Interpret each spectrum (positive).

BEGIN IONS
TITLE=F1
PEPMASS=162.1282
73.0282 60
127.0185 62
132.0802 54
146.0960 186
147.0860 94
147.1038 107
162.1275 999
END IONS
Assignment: Best ion formula, uncertain: C11H16N+. Retention time: 16.0 min.
Peaks: m/z 162.1275 C11H16N+ precursor | m/z 147.1038 C10H13N+• | m/z 146.0960 C10H12N+ | m/z 132.0802 C9H10N+
Candidates, with the chance of each: (4-ethenylphenyl)-trimethylazanium, C=Cc1ccc([N+](C)(C)C)cc1 as [M]+, p=10% | 1,1,3-trimethyl-2,3-dihydroindol-1-ium, CC1C[N+](C)(C)c2ccccc21 as [M]+, p=5% | (2-ethenylphenyl)-trimethylazanium, C=Cc1ccccc1[N+](C)(C)C as [M]+, p=4% | 2,5-dimethyl-5,6,7,8-tetrahydroquinoline, Cc1ccc2c(n1)CCCC2C as [M+H]+, p=4% | Cc1ccc2c(c1)CC[N+]2(C)C as [M]+ (in silico), p=3% | none of these, p=74%

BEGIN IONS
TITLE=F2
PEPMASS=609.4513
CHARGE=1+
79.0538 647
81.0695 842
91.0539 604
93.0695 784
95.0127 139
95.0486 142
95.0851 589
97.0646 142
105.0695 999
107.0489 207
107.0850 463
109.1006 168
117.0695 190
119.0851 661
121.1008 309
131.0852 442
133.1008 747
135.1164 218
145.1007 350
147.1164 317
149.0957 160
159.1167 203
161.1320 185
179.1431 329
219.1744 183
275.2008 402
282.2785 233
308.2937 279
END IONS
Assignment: Best ion formula, uncertain: C39H61O5+. Retention time: 15.9 min.
Peaks: m/z 275.2008 C18H27O2+ | m/z 219.1744 C15H23O+ | m/z 179.1431 C12H19O+ | m/z 161.1320 C12H17+ | m/z 159.1167 C12H15+ | m/z 149.0957 C10H13O+ | m/z 147.1164 C11H15+ | m/z 145.1007 C11H13+ | m/z 135.1164 C10H15+ | m/z 133.1008 C10H13+ | m/z 131.0852 C10H11+ | m/z 121.1008 C9H13+ | m/z 119.0851 C9H11+ | m/z 117.0695 C9H9+ | m/z 109.1006 C8H13+ | m/z 107.0850 C8H11+ | m/z 107.0489 C7H7O+ | m/z 105.0695 C8H9+ | m/z 97.0646 C6H9O+ | m/z 95.0851 C7H11+ | m/z 95.0486 C6H7O+ | m/z 95.0127 C5H3O2+ | m/z 93.0695 C7H9+ | m/z 91.0539 C7H7+ | m/z 81.0695 C6H9+ | m/z 79.0538 C6H7+

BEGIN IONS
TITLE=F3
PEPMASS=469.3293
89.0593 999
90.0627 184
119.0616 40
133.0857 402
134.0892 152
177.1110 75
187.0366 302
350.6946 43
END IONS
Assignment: Best ion formula, uncertain: C28H46NaO4+. Another ion of the same compound would help confirm this. Retention time: 16.0 min.
Peaks: m/z 187.0366 C9H8NaO3+

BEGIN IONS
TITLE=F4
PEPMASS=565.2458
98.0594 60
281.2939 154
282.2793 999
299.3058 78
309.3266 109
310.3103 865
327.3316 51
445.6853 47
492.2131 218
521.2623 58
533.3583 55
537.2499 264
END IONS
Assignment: Mass differences fit CO to 537.2499. Candidate ion formulas, none certain: C20H41N2O16+ (score 0.21, explains 82%). Retention time: 15.5 min.

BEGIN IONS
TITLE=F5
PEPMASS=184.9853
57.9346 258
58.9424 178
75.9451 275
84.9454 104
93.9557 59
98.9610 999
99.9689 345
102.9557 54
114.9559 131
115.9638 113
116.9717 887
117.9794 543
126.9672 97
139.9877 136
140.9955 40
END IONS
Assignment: Likely inorganic or metal-containing ion. Retention time: 15.9 min.

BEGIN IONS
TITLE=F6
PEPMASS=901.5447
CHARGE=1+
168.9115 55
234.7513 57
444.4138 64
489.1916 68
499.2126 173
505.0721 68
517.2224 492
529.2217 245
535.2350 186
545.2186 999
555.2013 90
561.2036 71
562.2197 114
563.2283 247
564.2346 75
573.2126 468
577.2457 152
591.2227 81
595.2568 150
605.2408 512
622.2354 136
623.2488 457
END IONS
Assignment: Likely formula C55H72N4O7 ([M+H]+, ion C55H73N4O7+). Class: Tetrapyrroles and derivatives. Retention time: 15.9 min.
Peaks: m/z 623.2488 C35H35N4O7+ | m/z 605.2408 C37H35NO7+• | m/z 595.2568 C36H37NO7+• | m/z 591.2227 C34H31N4O6+ | m/z 577.2457 C36H35NO6+• | m/z 573.2126 C34H29N4O5+ | m/z 563.2283 C33H31N4O5+ | m/z 562.2197 C35H32NO6+ | m/z 535.2350 C34H33NO5+• | m/z 444.4138 C25H54N3O3+
Candidates for C55H72N4O7 [M+H]+, with the chance of each: C=Cc1c(C)c2cc3nc(c4c5[nH]c(cc6nc(cc1[nH]2)C(C=O)=C6CC)c(C)c5C(=O)C4(O)C(=O)OC)C(CCC(=O)OCC=C(C)CCCC(C)CCCC(C)CCCC(C)C)C3C, p=30% | none of these, p=70%

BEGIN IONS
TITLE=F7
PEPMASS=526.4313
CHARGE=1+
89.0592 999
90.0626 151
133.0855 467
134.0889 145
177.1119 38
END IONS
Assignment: Likely formula C27H56O8 ([M+NH4]+, ion C27H60NO8+). Class: Organooxygen compounds. Retention time: 15.8 min.
Candidates for C27H56O8 [M+NH4]+, with the chance of each: CCCCCCCCCCCCCOCCOCCOCCOCCOCCOCCOCCO, p=12% | CCCCCCCCCCCC(C)OCCOCCOCCOCCOCCOCCOCCO (in silico), p=6% | none of these, p=82%

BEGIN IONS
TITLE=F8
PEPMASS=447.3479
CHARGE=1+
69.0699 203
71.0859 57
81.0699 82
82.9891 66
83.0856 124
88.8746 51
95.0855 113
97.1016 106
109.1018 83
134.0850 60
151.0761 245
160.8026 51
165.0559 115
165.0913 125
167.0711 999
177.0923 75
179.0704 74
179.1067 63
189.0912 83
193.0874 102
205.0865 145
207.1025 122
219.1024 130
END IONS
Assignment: Best ion formula, uncertain: C28H47O4+. This scan alone may not settle the call. Retention time: 16.0 min.

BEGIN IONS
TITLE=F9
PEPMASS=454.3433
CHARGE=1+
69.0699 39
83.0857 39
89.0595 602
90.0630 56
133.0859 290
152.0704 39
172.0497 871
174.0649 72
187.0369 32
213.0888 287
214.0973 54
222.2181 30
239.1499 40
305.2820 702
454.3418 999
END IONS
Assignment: By mass alone: 133.0859 C6H13O3+, 89.0595 C4H9O2+. Possible markers: 133.0859 (polyethylene glycol unit), 89.0595 (polyethylene glycol unit). Retention time: 15.8 min.

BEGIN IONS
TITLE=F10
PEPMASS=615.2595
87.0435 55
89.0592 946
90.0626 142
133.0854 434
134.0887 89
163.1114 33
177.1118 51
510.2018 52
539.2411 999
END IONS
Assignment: Candidate ion formulas, none certain: C36H39O9+ (score 0.70, explains 78%). Top candidate: [M+H]+ of C36H38O9. Assuming C36H39O9+: fragments: 539.2411 C34H35O6+, 87.0435 C4H7O2+. Retention time: 15.5 min.

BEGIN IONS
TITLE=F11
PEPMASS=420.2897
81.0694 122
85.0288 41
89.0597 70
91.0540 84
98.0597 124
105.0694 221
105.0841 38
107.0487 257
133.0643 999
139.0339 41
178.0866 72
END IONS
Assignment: Best ion formula, uncertain: C28H38NO2+. Retention time: 15.9 min.
Peaks: m/z 178.0866 C10H12NO2+ | m/z 133.0643 C9H9O+ | m/z 107.0487 C7H7O+ | m/z 105.0694 C8H9+ | m/z 98.0597 C5H8NO+ | m/z 91.0540 C7H7+ | m/z 85.0288 C4H5O2+ | m/z 81.0694 C6H9+

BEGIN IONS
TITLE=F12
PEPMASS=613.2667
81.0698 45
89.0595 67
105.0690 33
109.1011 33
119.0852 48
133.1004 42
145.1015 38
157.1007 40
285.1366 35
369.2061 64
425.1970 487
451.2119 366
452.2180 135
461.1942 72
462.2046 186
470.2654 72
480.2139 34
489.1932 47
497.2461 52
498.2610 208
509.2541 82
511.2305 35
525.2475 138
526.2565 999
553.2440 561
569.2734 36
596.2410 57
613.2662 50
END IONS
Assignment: Mass differences fit C2H4O2 to 553.2440, C6H10O5 to 451.2119. By mass alone: 89.0595 C4H9O2+. Candidate ion formulas, none certain: C34H37N4O7+ (score 0.36, explains 94%). Retention time: 15.9 min.

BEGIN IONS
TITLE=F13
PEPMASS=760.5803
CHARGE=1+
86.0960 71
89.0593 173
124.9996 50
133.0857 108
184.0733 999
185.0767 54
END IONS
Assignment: By mass alone: 133.0857 C6H13O3+, 89.0593 C4H9O2+, 86.0960 C5H12N+. Possible markers: 89.0593 (polyethylene glycol unit). Retention time: 15.6 min.

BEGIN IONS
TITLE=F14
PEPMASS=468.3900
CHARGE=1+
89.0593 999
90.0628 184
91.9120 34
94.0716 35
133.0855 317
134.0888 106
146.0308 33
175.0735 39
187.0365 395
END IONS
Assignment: Best ion formula, uncertain: C24H54NO7+. Retention time: 16.0 min.

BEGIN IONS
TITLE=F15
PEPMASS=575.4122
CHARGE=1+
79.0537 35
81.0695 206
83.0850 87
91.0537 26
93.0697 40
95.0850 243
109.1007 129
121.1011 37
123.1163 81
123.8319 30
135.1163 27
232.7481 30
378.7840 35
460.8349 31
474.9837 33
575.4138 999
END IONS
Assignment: By mass alone: 135.1163 C10H15+, 123.1163 C9H15+, 121.1011 C9H13+, 109.1007 C8H13+, 95.0850 C7H11+, 93.0697 C7H9+, 91.0537 C7H7+, 83.0850 C6H11+, 81.0695 C6H9+, 79.0537 C6H7+. Candidate ion formulas, none certain: C38H55O4+ (score 0.11, explains 76%). Retention time: 15.9 min.

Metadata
Source: Piper arboreum
Sample: method: Orbitrap ID-X, LC-MS/MS
Title: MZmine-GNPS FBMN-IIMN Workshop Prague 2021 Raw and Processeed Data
